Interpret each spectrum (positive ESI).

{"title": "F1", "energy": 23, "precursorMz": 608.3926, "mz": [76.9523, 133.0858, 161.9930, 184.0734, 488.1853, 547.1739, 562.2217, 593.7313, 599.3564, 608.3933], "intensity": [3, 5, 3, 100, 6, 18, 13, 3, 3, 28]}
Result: Probably PC 22:1;O, C30H58NO9P, as [M+H]+. Retention time: 261 s.
Peaks:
  133.0858: C6H13O3+
  184.0734: C5H15NO4P+
  608.3933: C30H59NO9P+ (precursor)

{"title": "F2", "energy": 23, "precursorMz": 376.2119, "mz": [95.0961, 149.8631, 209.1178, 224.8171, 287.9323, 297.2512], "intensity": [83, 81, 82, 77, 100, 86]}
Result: Best ion formula, uncertain: C21H30NO5+. Another ion of the same compound would help confirm this. Much of the strong signal is not assigned to this ion. Retention time: 261 s.

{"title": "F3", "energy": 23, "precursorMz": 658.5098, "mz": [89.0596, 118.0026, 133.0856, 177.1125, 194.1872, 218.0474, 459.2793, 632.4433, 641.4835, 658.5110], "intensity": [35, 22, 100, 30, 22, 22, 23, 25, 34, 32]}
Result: Best ion formula, uncertain: C33H72NO11+. Retention time: 262 s.
Peaks:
  89.0596: C4H9O2+
  133.0856: C6H13O3+
  177.1125: C8H17O4+
  459.2793: C20H43O11+
  641.4835: C33H69O11+ (loss of NH3)
  658.5110: C33H72NO11+ (precursor)
Chance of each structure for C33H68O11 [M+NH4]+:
  18% C13-Alcohol-10-ethoxylate, CCCCCCCCCCCCCOCCOCCOCCOCCOCCOCCOCCOCCOCCOCCO
  6% CCCCCCCCCCCC(C)OCCOCCOCCOCCOCCOCCOCCOCCOCCOCCO
  76% none of these

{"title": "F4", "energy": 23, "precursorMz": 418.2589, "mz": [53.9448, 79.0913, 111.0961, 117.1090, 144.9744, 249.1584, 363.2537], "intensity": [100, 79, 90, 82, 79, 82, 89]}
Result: Best ion formula, uncertain: C24H36NO5+. This scan alone may not settle the call. Much of the strong signal is not assigned to this ion. Retention time: 262 s.

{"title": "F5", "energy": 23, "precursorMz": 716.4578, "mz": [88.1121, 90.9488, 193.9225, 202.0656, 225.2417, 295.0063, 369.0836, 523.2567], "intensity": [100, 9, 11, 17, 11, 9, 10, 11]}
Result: Best ion formula, uncertain: C37H66NO12+. This scan alone may not settle the call. Retention time: 262 s.
Peaks:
  88.1121: C5H14N+
  202.0656: C15H8N+

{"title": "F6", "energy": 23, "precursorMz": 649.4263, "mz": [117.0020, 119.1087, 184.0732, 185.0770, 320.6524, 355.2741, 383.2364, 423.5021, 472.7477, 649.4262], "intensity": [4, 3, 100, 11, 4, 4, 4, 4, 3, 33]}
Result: Probably PS 27:0, C33H64NO10P, as [M+H-H2O]+. What was isolated is the M+1 isotope of that ion. Retention time: 262 s.

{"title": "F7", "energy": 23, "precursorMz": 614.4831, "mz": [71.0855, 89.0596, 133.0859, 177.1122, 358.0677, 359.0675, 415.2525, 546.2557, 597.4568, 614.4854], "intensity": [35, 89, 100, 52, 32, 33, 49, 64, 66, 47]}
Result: Best ion formula, uncertain: C31H68NO10+. Retention time: 264 s.
Peaks:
  71.0855: C5H11+
  89.0596: C4H9O2+
  133.0859: C6H13O3+
  177.1122: C8H17O4+
  415.2525: C18H39O10+
  597.4568: C31H65O10+ (loss of NH3)
  614.4854: C31H68NO10+ (precursor)
Chance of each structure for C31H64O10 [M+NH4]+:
  16% CCCCCCCCCCCCCOCCOCCOCCOCCOCCOCCOCCOCCOCCO
  84% none of these

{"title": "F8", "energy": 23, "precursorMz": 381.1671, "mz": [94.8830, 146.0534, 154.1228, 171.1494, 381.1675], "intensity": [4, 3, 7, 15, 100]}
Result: Best ion formula, uncertain: C21H26NaO5+. Another ion of the same compound would help confirm this. Retention time: 264 s.

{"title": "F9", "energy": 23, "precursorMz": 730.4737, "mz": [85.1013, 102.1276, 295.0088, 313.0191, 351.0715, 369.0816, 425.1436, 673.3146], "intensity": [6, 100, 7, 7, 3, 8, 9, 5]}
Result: Tentative formulas, best first: C38H68NO12+ 0.89. If C38H68NO12+: assigned ions: 369.0816 C16H17O10+, 313.0191 C12H9O10+, 295.0088 C12H7O9+, 102.1276 C6H16N+, 85.1013 C6H13+. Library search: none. Retention time: 265 s.

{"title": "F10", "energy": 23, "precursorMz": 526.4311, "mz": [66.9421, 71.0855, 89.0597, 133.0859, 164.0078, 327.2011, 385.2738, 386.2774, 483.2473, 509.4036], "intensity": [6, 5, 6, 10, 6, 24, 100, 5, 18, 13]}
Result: Best ion formula, uncertain: C27H60NO8+. Much of the strong signal is not assigned to this ion. The spectrum may be mixed. Retention time: 265 s.

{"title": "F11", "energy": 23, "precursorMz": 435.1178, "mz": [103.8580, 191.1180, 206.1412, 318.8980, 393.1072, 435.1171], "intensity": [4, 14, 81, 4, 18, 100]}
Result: Likely CCN(CC)c1ccc(N=Nc2c(Cl)cc([N+](=O)[O-])cc2[N+](=O)[O-])c(NC(C)=O)c1 (C18H19ClN6O5, [M+H]+). Likely class: Benzene and substituted derivatives. Retention time: 267 s.
Peaks:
  191.1180: C11H15N2O+
  206.1412: C12H18N2O+•
  393.1072: C16H18ClN6O4+ (loss of C2H2O)
  435.1171: C18H20ClN6O5+ (precursor)
Chance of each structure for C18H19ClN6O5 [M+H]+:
  79% CCN(CC)c1ccc(N=Nc2c(Cl)cc([N+](=O)[O-])cc2[N+](=O)[O-])c(NC(C)=O)c1
  21% none of these

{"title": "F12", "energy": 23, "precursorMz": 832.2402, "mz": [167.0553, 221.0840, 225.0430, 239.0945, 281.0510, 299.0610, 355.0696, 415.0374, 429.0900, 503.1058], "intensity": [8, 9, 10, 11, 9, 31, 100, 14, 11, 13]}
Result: Reads as siloxane background ion. This scan alone may not settle the call. Retention time: 267 s.

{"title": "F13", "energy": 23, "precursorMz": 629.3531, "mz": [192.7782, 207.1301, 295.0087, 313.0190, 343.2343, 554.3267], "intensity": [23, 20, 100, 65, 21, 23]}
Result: Best ion formula, uncertain: C32H53O12+. Another ion of the same compound would help confirm this. Retention time: 268 s.
Peaks:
  295.0087: C12H7O9+
  313.0190: C12H9O10+

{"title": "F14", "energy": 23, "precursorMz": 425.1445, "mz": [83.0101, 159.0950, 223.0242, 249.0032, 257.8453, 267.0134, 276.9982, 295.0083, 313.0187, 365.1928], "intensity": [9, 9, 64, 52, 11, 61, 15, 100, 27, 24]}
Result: Tentative formulas, best first: C20H25O10+ 0.90. If C20H25O10+: fragment formulas: 313.0187 C12H9O10+, 295.0083 C12H7O9+, 267.0134 C11H7O8+, 223.0242 C10H7O6+. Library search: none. Retention time: 268 s.

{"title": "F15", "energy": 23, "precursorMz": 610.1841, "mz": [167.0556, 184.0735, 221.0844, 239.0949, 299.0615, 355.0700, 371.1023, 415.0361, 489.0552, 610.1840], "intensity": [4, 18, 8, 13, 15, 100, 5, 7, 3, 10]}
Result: Reads as siloxane background ion. Retention time: 269 s.

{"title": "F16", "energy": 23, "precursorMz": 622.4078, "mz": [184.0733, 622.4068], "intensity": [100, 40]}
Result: Probably PC 23:1;O, C31H60NO9P, as [M+H]+. Retention time: 270 s.
Peaks:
  184.0733: C5H15NO4P+
  622.4068: C31H61NO9P+ (precursor)

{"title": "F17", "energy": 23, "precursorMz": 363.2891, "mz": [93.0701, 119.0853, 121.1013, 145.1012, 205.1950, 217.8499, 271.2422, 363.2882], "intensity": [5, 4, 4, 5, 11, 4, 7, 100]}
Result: Best ion formula, uncertain: C23H39O3+. This scan alone may not settle the call. Retention time: 271 s.
Peaks:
  93.0701: C7H9+
  119.0853: C9H11+
  121.1013: C9H13+
  145.1012: C11H13+
  205.1950: C15H25+
  271.2422: C20H31+ (loss of C3H8O3)
  363.2882: C23H39O3+ (precursor)

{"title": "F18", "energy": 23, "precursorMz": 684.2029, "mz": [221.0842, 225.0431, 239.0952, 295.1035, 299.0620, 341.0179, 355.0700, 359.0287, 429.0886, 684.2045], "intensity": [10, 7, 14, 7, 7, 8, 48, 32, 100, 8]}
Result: Reads as siloxane background ion. Retention time: 271 s.

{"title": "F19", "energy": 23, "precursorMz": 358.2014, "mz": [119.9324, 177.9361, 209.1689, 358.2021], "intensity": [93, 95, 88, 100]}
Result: Best ion formula, uncertain: C21H28NO4+. This scan alone may not settle the call. Retention time: 272 s.

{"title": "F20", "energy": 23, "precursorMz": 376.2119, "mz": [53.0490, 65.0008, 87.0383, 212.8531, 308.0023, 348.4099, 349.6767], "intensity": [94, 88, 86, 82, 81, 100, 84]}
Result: Best ion formula, uncertain: C21H30NO5+. This scan alone may not settle the call. Much of the strong signal is not assigned to this ion. Retention time: 272 s.

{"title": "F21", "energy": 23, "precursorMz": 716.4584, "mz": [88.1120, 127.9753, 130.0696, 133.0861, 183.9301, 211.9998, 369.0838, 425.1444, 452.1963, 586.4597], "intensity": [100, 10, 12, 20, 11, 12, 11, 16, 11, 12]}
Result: Best ion formula, uncertain: C37H66NO12+. This scan alone may not settle the call. Retention time: 272 s.
Peaks:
  88.1120: C5H14N+
  133.0861: C6H13O3+

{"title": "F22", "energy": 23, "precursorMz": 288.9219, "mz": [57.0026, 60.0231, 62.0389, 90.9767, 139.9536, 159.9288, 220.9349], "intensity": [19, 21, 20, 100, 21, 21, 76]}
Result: Reads as inorganic or metal-containing ion. Retention time: 274 s.

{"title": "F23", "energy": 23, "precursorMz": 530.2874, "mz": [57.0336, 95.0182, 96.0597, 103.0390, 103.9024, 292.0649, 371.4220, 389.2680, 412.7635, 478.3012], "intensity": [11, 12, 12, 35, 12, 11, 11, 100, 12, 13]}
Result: Best ion formula, uncertain: C26H45NO8P+. This scan alone may not settle the call. Retention time: 274 s.
Peaks:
  57.0336: C3H5O+
  103.0390: C4H7O3+
  389.2680: C24H37O4+

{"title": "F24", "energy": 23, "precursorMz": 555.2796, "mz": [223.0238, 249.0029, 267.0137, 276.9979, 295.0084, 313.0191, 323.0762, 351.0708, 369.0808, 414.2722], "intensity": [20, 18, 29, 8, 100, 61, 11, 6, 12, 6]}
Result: Best ion formula, uncertain: C28H43O11+. Retention time: 275 s.
Peaks:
  223.0238: C10H7O6+
  267.0137: C11H7O8+
  295.0084: C12H7O9+
  313.0191: C12H9O10+
  323.0762: C15H15O8+
  369.0808: C16H17O10+

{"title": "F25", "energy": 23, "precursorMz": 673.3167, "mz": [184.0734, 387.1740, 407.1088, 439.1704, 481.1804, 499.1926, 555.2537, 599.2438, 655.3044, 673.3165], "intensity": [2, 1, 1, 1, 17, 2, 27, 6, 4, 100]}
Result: Tentative formulas, best first: C38H50NaO7S+ 0.32. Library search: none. Retention time: 276 s.

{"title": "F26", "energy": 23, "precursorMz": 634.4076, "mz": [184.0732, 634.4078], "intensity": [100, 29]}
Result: C32H61NO9P+; most likely C32H62NO10P as [M+H-H2O]+. No structure assigned. Likely class: Glycerophospholipids. Retention time: 276 s.
Peaks:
  184.0732: C5H15NO4P+
  634.4078: C32H61NO9P+ (precursor)

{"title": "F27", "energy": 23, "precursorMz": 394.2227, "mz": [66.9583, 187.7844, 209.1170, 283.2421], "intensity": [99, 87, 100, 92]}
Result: Best ion formula, uncertain: C21H32NO6+. This scan alone may not settle the call. Retention time: 276 s.

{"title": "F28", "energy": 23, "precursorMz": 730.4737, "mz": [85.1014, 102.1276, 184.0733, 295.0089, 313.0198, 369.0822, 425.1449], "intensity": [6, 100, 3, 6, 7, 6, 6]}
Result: Tentative formulas, best first: C38H68NO12+ 0.85. If C38H68NO12+: fragments: 369.0822 C16H17O10+, 313.0198 C12H9O10+, 295.0089 C12H7O9+, 102.1276 C6H16N+, 85.1014 C6H13+. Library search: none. Retention time: 276 s.

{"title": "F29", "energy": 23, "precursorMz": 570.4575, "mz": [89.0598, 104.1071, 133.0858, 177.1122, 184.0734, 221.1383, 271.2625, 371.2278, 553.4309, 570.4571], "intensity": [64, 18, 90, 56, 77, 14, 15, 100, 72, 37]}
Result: Precursor loses NH3 to 553.4309. No confident formula. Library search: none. Retention time: 276 s.

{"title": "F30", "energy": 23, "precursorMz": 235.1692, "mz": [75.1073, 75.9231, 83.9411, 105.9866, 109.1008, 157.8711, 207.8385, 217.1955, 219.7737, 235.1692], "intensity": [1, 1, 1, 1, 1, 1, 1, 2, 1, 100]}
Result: The ion is C15H23O2+. This scan alone may not settle the call. Retention time: 277 s.

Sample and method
Organism: Homo sapiens
MS platform: Thermo Orbitrap Exploris 240
Treatment: mock infection
Material: cultured fibroblast cells
Time: 72 hours post infection
Strain: HFF-hTERT fibroblasts
This injection: infection status: Uninfected
Data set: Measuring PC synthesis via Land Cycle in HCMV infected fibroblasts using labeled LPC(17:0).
